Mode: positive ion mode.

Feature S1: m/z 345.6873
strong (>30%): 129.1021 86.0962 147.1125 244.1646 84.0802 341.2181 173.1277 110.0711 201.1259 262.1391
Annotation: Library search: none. No formula scored well. Low-mass fragments fit 110.0711 C5H8N3+, 86.0962 C5H12N+, 84.0802 C5H10N+. Retention time: 2.1 min.

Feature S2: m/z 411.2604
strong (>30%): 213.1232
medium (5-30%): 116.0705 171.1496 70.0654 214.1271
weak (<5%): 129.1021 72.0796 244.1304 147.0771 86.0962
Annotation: Likely CC(C)C(N)C(=O)NC(C(=O)N1CCCC1C(=O)N1CCCC1C(=O)O)C(C)C or a close isomer (C20H34N4O5, [M+H]+). Likely class: Polypeptides. Estimated probability 0.75. Retention time: 2.2 min.
Chance of each structure for C20H34N4O5 [M+H]+: CC(C)C(N)C(=O)NC(C(=O)N1CCCC1C(=O)N1CCCC1C(=O)O)C(C)C (0.75) | something else (0.25)
Peaks: 70.0654: C4H8N+ | 116.0705: C5H10NO2+ | 129.1021: C6H13N2O+ | 171.1496: C9H19N2O+ | 213.1232: C10H17N2O3+ loss of C10H18N2O2

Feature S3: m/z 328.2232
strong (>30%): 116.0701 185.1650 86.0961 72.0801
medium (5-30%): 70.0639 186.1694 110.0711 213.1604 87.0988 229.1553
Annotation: [M+H]+ of C16H29N3O4; a weak lead is Leu-Val-Pro, CC(C)CC(N)C(=O)NC(C(=O)N1CCCC1C(=O)O)C(C)C or something close to it. Likely class: Carboxylic acids and derivatives. Estimated probability 0.52. Retention time: 2.2 min.
Chance of each structure for C16H29N3O4 [M+H]+: Ile-Val-Pro, CCC(C)C(N)C(=O)NC(C(=O)N1CCCC1C(=O)O)C(C)C (0.10) | Val-Ile-Pro, CCC(C)C(NC(=O)C(N)C(C)C)C(=O)N1CCCC1C(=O)O (0.08) | Leu-Val-Pro, CC(C)CC(N)C(=O)NC(C(=O)N1CCCC1C(=O)O)C(C)C (0.06) | Val-Leu-Pro, CC(C)CC(NC(=O)C(N)C(C)C)C(=O)N1CCCC1C(=O)O (0.04) | something else (0.72)
Peaks: 72.0801: C4H10N+ | 86.0961: C5H12N+ | 110.0711: C5H8N3+ | 116.0701: C5H10NO2+ | 185.1650: C10H21N2O+ loss of C6H9NO3 | 213.1604: C11H21N2O2+ loss of C5H9NO2 | 229.1553: C11H21N2O3+ loss of C5H9NO

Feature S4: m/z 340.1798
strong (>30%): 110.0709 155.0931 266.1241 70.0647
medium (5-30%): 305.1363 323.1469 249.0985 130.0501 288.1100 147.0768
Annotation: Reads as metal adduct ion. Estimated probability 0.62. Retention time: 2.1 min.

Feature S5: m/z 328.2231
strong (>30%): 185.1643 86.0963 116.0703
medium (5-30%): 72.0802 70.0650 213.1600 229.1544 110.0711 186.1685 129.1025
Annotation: [M+H]+ of C16H29N3O4; a weak lead is Leu-Val-Pro, CC(C)CC(N)C(=O)NC(C(=O)N1CCCC1C(=O)O)C(C)C or something close to it. Likely class: Carboxylic acids and derivatives. Estimated probability 0.52. Retention time: 2.2 min.
Chance of each structure for C16H29N3O4 [M+H]+: Ile-Val-Pro, CCC(C)C(N)C(=O)NC(C(=O)N1CCCC1C(=O)O)C(C)C (0.10) | Val-Ile-Pro, CCC(C)C(NC(=O)C(N)C(C)C)C(=O)N1CCCC1C(=O)O (0.08) | Leu-Val-Pro, CC(C)CC(N)C(=O)NC(C(=O)N1CCCC1C(=O)O)C(C)C (0.06) | Val-Leu-Pro, CC(C)CC(NC(=O)C(N)C(C)C)C(=O)N1CCCC1C(=O)O (0.04) | something else (0.72)
Peaks: 70.0650: C4H8N+ | 72.0802: C4H10N+ | 86.0963: C5H12N+ | 110.0711: C5H8N3+ | 116.0703: C5H10NO2+ | 129.1025: C6H13N2O+ loss of C10H17NO3 | 185.1643: C10H21N2O+ loss of C6H9NO3 | 213.1600: C11H21N2O2+ loss of C5H9NO2 | 229.1544: C11H21N2O3+ loss of C5H9NO

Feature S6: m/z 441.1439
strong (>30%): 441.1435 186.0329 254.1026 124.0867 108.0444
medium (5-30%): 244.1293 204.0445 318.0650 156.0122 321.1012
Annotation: [M+H]+ of C18H24N4O7S, probably Cc1cc(C)nc(NS(=O)(=O)c2ccc(NC3OC(CO)C(O)C(O)C3O)cc2)n1. Likely class: Benzene and substituted derivatives. Estimated probability 0.76. Retention time: 2.1 min.
Chance of each structure for C18H24N4O7S [M+H]+: Cc1cc(C)nc(NS(=O)(=O)c2ccc(NC3OC(CO)C(O)C(O)C3O)cc2)n1 (0.76) | something else (0.24)
Peaks: 108.0444: C6H6NO+ | 124.0867: C6H10N3+ (piece *Nc1nc(C)cc(C)n1) | 156.0122: C6H6NO2S+ | 244.1293: C10H18N3O4+ loss of C8H7NO3S | 254.1026: C12H16NO5+ (piece *c1ccc(NC2OC(CO)C(O)C(O)C2O)cc1) | 318.0650: C12H16NO7S+ (piece *S(=O)(=O)c1ccc(NC2OC(CO)C(O)C(O)C2O)cc1) | 441.1435: C18H25N4O7S+ (precursor)

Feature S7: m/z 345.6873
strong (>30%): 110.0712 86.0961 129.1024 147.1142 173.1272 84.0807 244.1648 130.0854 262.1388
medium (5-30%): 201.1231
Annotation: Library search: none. No formula scored well. Low-mass fragments fit 129.1024 C6H13N2O+, 86.0961 C5H12N+, 84.0807 C5H10N+. Retention time: 2.1 min.

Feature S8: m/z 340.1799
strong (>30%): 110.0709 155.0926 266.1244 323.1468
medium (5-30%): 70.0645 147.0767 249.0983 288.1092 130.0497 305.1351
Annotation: Reads as metal adduct ion. Estimated probability 0.62. Retention time: 2.1 min.

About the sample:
MS platform: impact
Study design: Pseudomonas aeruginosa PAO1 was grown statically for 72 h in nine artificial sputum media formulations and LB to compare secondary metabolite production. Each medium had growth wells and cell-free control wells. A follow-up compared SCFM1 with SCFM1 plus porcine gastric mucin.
Run details: run type: medium control; medium: LB; setting: static 24-well plate, 37 C; time: 72 h
Dataset: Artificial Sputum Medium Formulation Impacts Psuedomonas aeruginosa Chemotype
Keywords: artificial sputum medium, ASM, Biofilm
